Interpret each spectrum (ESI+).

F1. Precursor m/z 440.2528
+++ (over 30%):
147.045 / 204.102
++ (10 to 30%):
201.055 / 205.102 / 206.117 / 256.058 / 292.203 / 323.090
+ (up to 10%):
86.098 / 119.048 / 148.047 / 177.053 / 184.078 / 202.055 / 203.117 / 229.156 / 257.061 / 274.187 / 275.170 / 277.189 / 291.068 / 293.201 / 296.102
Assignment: Ion C25H34N3O4+, likely [M+H]+ of C25H33N3O4; structure open. This scan alone may not settle the call. tR 3.7 min.
Candidates for C25H33N3O4 [M+H]+, with the chance of each: 17% O=C(C=Cc1ccc(O)cc1)NCCCCNCCCNC(=O)CCc1ccc(O)cc1 (in silico); 83% not listed
Annotated peaks: 119.048 = C8H7O+; 147.045 = C9H7O2+; 201.055 = C12H9O3+; 203.117 = C12H15N2O+; 204.102 = C12H14NO2+; 206.117 = C12H16NO2+; 256.058 = C14H10NO4+; 277.189 = C16H25N2O2+; 292.203 = C18H28O3+•; 293.201 = C20H25N2+; 296.102 = C16H14N3O3+

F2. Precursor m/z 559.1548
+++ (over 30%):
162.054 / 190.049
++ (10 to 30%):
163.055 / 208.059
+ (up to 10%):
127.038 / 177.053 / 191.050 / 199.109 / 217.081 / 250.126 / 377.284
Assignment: Ranked ion formulas (unconfirmed): C18H33N4O12P2+, score 0.16. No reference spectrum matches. tR 3.7 min.

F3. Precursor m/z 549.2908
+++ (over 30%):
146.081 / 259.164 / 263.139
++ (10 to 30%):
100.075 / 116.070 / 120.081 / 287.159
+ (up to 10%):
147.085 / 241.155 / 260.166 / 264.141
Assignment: Tentative composition C27H41N4O8+. tR 3.7 min.
Annotated peaks: 100.075 = C5H10NO+; 116.070 = C5H10NO2+; 146.081 = C6H12NO3+; 241.155 = C12H21N2O3+; 259.164 = C12H23N2O4+; 263.139 = C14H19N2O3+; 287.159 = C13H23N2O5+

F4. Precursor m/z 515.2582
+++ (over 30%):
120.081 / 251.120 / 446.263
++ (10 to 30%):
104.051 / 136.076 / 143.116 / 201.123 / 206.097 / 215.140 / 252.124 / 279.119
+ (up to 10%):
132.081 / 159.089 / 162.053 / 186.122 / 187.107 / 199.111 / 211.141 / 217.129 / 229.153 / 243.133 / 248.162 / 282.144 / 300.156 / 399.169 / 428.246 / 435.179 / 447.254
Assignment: By mass alone: 132.081 C9H10N+, 120.081 C8H10N+. Often a marker: 120.081 (phenylalanine immonium); isomers are possible. Formula: undetermined. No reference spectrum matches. tR 3.7 min.

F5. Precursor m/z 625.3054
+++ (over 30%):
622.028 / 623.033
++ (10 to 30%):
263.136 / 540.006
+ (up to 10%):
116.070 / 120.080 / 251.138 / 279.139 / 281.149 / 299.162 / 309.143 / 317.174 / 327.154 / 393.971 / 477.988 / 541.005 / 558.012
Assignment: Ion C29H45N4O11+, likely [M+H]+ of C29H44N4O11; structure open. Some main peaks are unassigned, so the spectrum may be mixed. tR 3.8 min.

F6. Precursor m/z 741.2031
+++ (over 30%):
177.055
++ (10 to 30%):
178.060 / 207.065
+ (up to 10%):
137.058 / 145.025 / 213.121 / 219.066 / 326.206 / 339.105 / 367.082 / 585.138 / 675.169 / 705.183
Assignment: Ion C36H37O17+, likely [M+H]+ of C36H36O17; structure open. This scan alone may not settle the call. tR 3.8 min.
Annotated peaks: 137.058 = C8H9O2+; 177.055 = C10H9O3+; 207.065 = C11H11O4+; 219.066 = C12H11O4+; 339.105 = C16H19O8+; 367.082 = C20H15O7+; 675.169 = C35H31O14+; 705.183 = C36H33O15+

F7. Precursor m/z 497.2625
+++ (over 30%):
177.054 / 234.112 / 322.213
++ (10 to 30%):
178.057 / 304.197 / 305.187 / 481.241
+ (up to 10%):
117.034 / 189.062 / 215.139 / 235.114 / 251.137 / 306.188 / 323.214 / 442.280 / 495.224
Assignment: Ion C28H37N2O6+, likely [M+H]+ of C28H36N2O6; structure open. Class: Cinnamic acids and derivatives. tR 3.8 min.
Candidates for C28H36N2O6 [M+H]+, with the chance of each: 45% COc1cc(C=CC(=O)NCCCCCCCCNC(=O)C=Cc2ccc(O)c(OC)c2)ccc1O; 9% CCCCN(C(=O)C=Cc1ccc(O)c(OC)c1)N(CCCC)C(=O)C=Cc1ccc(O)c(OC)c1; 46% not listed
Annotated peaks: 177.054 = C10H9O3+; 215.139 = C10H19N2O3+; 234.112 = C13H16NO3+; 322.213 = C19H30O4+•

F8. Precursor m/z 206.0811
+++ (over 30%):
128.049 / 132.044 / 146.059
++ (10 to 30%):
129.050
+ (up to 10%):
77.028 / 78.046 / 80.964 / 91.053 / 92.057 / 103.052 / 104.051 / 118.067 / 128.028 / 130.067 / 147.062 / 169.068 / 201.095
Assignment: Tentative composition C11H12NO3+. May be an in-source fragment. tR 3.8 min.
Annotated peaks: 128.049 = C9H6N+; 132.044 = C8H6NO+; 146.059 = C9H8NO+

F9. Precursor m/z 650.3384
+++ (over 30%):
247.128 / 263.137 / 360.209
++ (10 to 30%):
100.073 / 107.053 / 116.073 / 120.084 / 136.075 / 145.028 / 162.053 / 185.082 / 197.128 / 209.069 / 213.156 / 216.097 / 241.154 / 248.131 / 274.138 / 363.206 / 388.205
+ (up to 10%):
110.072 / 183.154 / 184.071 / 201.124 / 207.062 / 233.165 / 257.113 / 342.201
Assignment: Ion C31H48N5O10+, likely [M+H]+ of C31H47N5O10; structure open. This scan alone may not settle the call. tR 3.8 min.
Annotated peaks: 110.072 = C5H8N3+; 136.075 = C8H10NO+; 145.028 = C9H5O2+; 162.053 = C7H6N4O+•; 184.071 = C7H10N3O3+; 185.082 = C10H9N4+; 197.128 = C10H17N2O2+; 201.124 = C9H17N2O3+; 216.097 = C8H14N3O4+; 233.165 = C14H21N2O+; 241.154 = C12H21N2O3+; 247.128 = C10H19N2O5+; 257.113 = C11H17N2O5+; 274.138 = C11H20N3O5+; 342.201 = C16H28N3O5+; 360.209 = C11H30N5O8+; 363.206 = C23H27N2O2+; 388.205 = C17H30N3O7+

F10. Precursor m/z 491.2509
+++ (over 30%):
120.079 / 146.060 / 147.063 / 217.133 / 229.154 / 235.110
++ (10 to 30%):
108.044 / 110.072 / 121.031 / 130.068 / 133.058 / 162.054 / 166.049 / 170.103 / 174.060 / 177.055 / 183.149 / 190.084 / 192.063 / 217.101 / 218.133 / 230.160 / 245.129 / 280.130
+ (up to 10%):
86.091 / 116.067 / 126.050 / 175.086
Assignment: Tentative composition C24H35N4O7+. This scan alone may not settle the call. tR 3.9 min.
Annotated peaks: 108.044 = C6H6NO+; 146.060 = C9H8NO+; 162.054 = C9H8NO2+; 166.049 = C8H8NO3+; 175.086 = C10H11N2O+; 177.055 = C10H9O3+; 183.149 = C10H19N2O+; 190.084 = C9H10N4O+•; 192.063 = C8H8N4O2+•; 217.101 = C17H13+; 217.133 = C13H17N2O+; 229.154 = C11H21N2O3+; 235.110 = C17H15O+; 245.129 = C14H17N2O2+

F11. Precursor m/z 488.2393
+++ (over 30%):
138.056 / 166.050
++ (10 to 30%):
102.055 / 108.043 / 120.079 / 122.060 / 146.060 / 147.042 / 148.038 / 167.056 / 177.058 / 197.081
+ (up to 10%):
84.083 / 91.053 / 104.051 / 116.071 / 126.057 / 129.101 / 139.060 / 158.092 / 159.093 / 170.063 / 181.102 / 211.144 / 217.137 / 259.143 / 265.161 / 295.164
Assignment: By mass alone: 122.060 C7H8NO+, 102.055 C4H8NO2+, 91.053 C7H7+. Formula: undetermined. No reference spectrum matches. tR 3.9 min.

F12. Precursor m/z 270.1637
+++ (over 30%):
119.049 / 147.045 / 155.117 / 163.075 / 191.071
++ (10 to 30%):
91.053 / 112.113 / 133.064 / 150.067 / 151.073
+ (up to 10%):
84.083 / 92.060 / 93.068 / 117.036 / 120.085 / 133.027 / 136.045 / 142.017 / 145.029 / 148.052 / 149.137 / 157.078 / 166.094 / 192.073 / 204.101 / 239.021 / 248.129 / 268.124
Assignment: By mass alone: 112.113 C7H14N+, 91.053 C7H7+. Often a marker: 91.053 (benzyl or tropylium); isomers are possible. Formula: undetermined. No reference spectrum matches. tR 3.9 min.

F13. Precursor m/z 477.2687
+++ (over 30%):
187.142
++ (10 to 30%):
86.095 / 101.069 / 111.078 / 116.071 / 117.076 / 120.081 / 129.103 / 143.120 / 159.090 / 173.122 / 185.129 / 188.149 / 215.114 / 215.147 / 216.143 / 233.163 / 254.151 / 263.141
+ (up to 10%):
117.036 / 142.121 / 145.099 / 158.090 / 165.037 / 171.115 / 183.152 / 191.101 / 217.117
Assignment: Tentative composition C24H37N4O6+. tR 3.9 min.

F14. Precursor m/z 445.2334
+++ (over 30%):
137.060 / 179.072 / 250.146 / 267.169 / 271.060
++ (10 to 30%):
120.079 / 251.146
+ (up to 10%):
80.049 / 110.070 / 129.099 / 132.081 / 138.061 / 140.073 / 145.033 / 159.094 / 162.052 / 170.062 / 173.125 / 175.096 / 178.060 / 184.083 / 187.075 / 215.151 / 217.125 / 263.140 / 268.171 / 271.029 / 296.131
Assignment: [M+H]+ of C24H32N2O6; best candidate, uncertain: JBIR-94, COc1cc(CCC(=O)NCCCCNC(=O)CCc2ccc(O)c(OC)c2)ccc1O. Class: Phenols. tR 3.9 min.
Candidates for C24H32N2O6 [M+H]+, with the chance of each: 54% JBIR-94, COc1cc(CCC(=O)NCCCCNC(=O)CCc2ccc(O)c(OC)c2)ccc1O; 3% COc1ccc(CCC(=O)NCCCCNC(=O)CCc2ccc(OC)c(O)c2)cc1O (in silico); 43% not listed
Annotated peaks: 80.049 = C5H6N+; 132.081 = C9H10N+; 137.060 = C8H9O2+; 175.096 = C8H15O4+; 179.072 = C13H9N+•; 187.075 = C12H11O2+; 250.146 = C17H18N2+•; 267.169 = C14H23N2O3+; 271.060 = C15H11O5+

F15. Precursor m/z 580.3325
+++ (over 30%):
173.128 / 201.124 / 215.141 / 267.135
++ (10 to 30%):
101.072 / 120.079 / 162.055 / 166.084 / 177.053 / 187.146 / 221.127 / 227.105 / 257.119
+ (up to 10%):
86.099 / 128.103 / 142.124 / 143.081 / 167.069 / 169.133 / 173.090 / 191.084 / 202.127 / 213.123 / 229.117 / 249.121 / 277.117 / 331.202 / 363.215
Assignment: Tentative composition C28H46N5O8+. tR 4.0 min.
Candidates for C28H45N5O8 [M+H]+, with the chance of each: 6% CCC(C)C(NC(=O)C(N)C(C)O)C(=O)NC(C(=O)NC(CCO)C(=O)NC(Cc1ccccc1)C(=O)O)C(C)C (in silico); 5% CCC(C)C(NC(=O)C(Cc1ccccc1)NC(=O)C(NC(=O)C(CO)NC(=O)C(N)CC(C)C)C(C)O)C(=O)O; 89% not listed
Annotated peaks: 143.081 = C6H11N2O2+; 162.055 = C9H8NO2+; 169.133 = C9H17N2O+; 173.128 = C8H17N2O2+; 177.053 = C8H7N3O2+•; 187.146 = C14H19+; 191.084 = C15H11+; 201.124 = C9H17N2O3+; 213.123 = C10H17N2O3+; 215.141 = C13H17N3+•; 227.105 = C15H15O2+; 229.117 = C10H17N2O4+; 257.119 = C19H15N+•; 267.135 = C16H17N3O+•; 277.117 = C14H17N2O4+; 331.202 = C19H27N2O3+; 363.215 = C21H31O5+

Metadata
Sample origin: Mus musculus
MS platform: maXis
Study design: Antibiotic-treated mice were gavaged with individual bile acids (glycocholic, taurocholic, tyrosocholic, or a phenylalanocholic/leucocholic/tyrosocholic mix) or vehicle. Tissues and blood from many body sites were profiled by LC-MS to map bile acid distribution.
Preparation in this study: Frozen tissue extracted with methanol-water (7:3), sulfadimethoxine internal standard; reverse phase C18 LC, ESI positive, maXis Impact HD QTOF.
Run details: treatment: gavage of Glycocholic acid; method: C18 reverse phase, ESI positive, maXis Impact HD; health: healthy; material: colon; extract: methanol-water (7:3); background: antibiotic treated (ampicillin, vancomycin, neomycin, metronidazole)
Data set: Antibiotic Mice All Tissue
